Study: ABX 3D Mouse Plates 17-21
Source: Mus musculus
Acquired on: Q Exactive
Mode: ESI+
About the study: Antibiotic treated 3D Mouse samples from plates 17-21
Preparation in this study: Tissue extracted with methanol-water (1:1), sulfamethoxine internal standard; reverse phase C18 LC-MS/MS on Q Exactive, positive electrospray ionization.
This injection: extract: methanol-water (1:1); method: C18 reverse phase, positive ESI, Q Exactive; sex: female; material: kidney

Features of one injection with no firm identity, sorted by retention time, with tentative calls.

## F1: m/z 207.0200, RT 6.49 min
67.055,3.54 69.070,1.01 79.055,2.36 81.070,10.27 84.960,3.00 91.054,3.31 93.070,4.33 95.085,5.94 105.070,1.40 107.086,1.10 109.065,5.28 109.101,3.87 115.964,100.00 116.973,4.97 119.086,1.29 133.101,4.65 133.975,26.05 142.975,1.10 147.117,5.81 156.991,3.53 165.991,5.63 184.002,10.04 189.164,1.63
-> Likely inorganic or metal-containing ion. This scan alone may not settle the call.

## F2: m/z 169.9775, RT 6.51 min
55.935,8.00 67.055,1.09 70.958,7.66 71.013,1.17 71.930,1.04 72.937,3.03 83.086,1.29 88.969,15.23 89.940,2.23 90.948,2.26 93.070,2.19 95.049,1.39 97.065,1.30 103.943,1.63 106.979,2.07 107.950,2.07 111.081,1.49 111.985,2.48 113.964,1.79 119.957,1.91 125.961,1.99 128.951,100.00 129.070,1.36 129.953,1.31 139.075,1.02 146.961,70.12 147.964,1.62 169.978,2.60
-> Likely inorganic or metal-containing ion.

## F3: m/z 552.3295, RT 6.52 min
55.055,1.59 56.050,2.56 57.034,9.45(C3H5O+) 69.070,2.96 81.070,2.10 84.081,8.23(C5H10N+) 87.044,39.50(C4H7O2+) 91.033,1.66 95.086,1.95 97.065,2.82 115.039,59.96(C5H7O3+) 123.148,1.78 133.050,2.02 153.189,1.69 171.066,2.81 189.076,93.95(C8H13O5+) 266.284,74.27(C18H36N+) 267.287,3.09 269.044,3.05 364.262,100.00(C18H39NO4P+) 365.266,7.91 410.772,1.99 420.295,2.44
-> Tentative composition C26H51NO9P+.

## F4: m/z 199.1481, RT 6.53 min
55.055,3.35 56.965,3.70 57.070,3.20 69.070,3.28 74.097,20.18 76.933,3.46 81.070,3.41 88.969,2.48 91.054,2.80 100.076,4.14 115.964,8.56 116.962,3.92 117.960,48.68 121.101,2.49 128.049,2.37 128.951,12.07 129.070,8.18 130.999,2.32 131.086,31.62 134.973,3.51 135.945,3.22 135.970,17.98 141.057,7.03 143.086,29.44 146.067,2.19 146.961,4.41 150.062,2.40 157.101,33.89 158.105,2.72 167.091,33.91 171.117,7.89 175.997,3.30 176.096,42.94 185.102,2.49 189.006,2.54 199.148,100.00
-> Composition C15H19+; not identified further. This scan alone may not settle the call.

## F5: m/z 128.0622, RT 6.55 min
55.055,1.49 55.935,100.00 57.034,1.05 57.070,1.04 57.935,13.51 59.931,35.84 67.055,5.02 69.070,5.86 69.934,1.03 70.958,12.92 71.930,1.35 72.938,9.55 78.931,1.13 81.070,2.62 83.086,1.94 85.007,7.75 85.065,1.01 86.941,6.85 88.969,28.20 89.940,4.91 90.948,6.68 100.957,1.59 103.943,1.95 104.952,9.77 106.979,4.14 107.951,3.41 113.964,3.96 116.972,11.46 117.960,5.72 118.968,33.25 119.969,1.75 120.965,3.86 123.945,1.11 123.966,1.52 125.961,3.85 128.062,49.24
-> No confident match or formula.

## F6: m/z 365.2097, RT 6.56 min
55.935,2.95 72.937,1.95 73.882,1.75 79.054,3.59(C6H7+) 81.070,4.71(C6H9+) 91.054,2.01(C7H7+) 95.085,2.48(C7H11+) 97.101,2.19(C7H13+) 135.080,4.94(C9H11O+) 151.111,3.73(C10H15O+) 163.075,3.88(C10H11O2+) 191.143,13.67(C13H19O+) 365.208,100.00(C22H30NaO3+ precursor)
-> Tentative composition C22H30NaO3+. This scan alone may not settle the call.
Ranked candidates for C22H30O3 [M+Na]+: megestrol, CC(=O)C1(O)CCC2C3C=C(C)C4=CC(=O)CCC4(C)C3CCC21C, p=0.21 | other, p=0.79

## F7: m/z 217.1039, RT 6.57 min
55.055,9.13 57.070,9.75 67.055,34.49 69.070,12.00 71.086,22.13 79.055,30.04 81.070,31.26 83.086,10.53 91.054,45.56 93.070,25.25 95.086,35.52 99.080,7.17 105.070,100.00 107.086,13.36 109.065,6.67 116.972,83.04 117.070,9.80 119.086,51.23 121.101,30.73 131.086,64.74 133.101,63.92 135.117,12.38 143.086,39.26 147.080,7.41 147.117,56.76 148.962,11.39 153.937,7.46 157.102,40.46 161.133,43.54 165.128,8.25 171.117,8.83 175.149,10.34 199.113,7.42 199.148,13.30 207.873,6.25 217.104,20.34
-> Tentative composition C8H18NaO5+. The call may need more than this one scan.

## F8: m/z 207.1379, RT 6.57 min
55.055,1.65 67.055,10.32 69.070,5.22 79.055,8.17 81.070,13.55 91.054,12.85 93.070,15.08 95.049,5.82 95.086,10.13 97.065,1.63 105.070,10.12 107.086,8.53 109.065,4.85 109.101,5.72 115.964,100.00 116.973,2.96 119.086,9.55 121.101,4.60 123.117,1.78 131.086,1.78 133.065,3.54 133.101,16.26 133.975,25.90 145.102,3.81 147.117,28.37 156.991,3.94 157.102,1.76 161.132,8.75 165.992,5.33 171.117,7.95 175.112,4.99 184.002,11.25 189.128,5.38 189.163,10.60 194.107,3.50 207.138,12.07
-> Tentative composition C13H19O2+. Much of the strong signal is not assigned to this ion.

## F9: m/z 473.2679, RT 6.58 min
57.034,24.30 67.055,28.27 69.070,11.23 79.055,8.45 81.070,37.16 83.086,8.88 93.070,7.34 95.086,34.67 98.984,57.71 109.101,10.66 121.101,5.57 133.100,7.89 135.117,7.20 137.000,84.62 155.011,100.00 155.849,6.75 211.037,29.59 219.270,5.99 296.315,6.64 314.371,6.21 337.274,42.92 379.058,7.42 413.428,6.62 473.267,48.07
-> By mass alone: 135.117 C10H15+, 121.101 C9H13+, 109.101 C8H13+, 95.086 C7H11+, 93.070 C7H9+, 83.086 C6H11+, 81.070 C6H9+, 79.055 C6H7+, 69.070 C5H9+, 67.055 C5H7+, 57.034 C3H5O+.

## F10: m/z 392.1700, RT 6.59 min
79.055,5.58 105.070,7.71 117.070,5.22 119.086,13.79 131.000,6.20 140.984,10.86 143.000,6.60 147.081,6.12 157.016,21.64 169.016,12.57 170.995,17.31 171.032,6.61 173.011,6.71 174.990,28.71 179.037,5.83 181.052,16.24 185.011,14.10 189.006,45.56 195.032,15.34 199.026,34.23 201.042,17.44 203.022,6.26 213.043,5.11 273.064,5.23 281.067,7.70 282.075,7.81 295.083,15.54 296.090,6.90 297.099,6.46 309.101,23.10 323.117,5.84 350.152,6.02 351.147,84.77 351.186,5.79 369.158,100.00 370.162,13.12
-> By mass alone: 119.086 C9H11+, 117.070 C9H9+, 105.070 C8H9+, 79.055 C6H7+.

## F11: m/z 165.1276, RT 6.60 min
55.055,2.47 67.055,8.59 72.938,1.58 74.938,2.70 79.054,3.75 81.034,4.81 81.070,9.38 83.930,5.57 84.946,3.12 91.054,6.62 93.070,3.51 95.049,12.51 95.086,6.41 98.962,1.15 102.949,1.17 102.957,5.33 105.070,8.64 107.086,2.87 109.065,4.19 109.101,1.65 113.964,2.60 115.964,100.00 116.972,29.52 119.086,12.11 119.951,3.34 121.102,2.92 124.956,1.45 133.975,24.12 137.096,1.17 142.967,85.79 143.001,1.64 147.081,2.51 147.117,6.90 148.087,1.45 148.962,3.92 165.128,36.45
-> Tentative composition C11H17O+. Much of the strong signal is not assigned to this ion.

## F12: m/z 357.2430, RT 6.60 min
79.055,15.69(C6H7+) 81.070,17.94(C6H9+) 91.054,34.01(C7H7+) 93.070,17.88(C7H9+) 105.070,30.95(C8H9+) 107.085,11.07(C8H11+) 115.964,27.92 117.070,18.08(C9H9+) 119.086,13.74(C9H11+) 131.086,36.26(C10H11+) 133.101,15.72(C10H13+) 143.086,12.46(C11H11+) 145.101,18.34(C11H13+) 147.080,13.21(C10H11O+) 155.085,13.80(C12H11+) 157.102,30.04(C12H13+) 159.117,10.89(C12H15+) 161.097,12.28(C11H13O+) 169.101,18.02(C13H13+) 171.117,17.16(C13H15+) 181.102,10.66(C14H13+) 183.117,29.08(C14H15+) 187.111,11.64(C13H15O+) 197.133,12.47(C15H17+) 199.112,11.22(C14H15O+) 235.148,16.18 253.160,10.69(C18H21O+) 265.196,12.88(C20H25+ loss of C3H8O3) 283.206,12.69(C20H27O+ loss of C3H6O2) 285.185,29.36(C19H25O2+ loss of C4H8O) 289.195,14.64(C22H25+ loss of CH8O3) 307.204,16.51 317.208,90.48 325.216,59.26(C22H29O2+ loss of CH4O) 339.231,27.46(C23H31O2+ loss of H2O) 357.244,100.00(C23H33O3+ precursor)
-> Composition C23H33O3+; not identified further.

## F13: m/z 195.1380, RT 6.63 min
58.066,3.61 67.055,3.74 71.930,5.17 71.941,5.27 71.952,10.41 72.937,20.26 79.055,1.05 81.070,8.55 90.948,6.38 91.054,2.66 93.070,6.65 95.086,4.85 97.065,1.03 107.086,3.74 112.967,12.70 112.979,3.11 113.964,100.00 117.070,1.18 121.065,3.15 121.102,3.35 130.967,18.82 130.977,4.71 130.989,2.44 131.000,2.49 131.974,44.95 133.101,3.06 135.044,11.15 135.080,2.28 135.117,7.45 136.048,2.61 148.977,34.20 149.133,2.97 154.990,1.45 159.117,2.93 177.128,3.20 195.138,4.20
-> Ion C12H19O2+, likely [M+H]+ of C12H18O2; structure open. Much of the strong signal is not assigned to this ion.

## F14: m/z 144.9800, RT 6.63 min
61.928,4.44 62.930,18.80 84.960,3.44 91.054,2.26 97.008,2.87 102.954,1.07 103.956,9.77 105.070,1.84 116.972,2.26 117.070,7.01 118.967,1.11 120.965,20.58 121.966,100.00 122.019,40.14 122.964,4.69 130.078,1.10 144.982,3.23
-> Likely inorganic or metal-containing ion.

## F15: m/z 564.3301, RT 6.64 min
56.050,2.11 57.034,3.62 67.055,4.16(C5H7+) 69.070,3.45 75.044,4.25(C3H7O2+) 81.070,3.88 83.086,2.43 84.081,4.71(C5H10N+) 93.070,2.32 95.085,7.52(C7H11+) 101.023,19.81(C4H5O3+) 110.096,2.16 175.061,22.45(C7H11O5+) 292.300,55.37(C20H38N+) 293.302,3.38 345.379,2.38 384.743,2.67 390.277,100.00(C20H41NO4P+) 391.281,8.69 401.457,2.50
-> A weak lead: PE 22:2;O, C27H50NO9P, [M+H]+. This scan alone may not settle the call.

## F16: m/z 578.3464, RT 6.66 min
57.034,4.67(C3H5O+) 87.044,25.34(C4H7O2+) 115.039,43.46(C5H7O3+) 189.076,79.69(C8H13O5+) 231.833,4.60 292.301,34.38(C20H38N+) 390.277,100.00(C20H41NO4P+) 400.658,5.24 449.973,5.29 494.220,5.21
-> Tentative composition C28H53NO9P+.
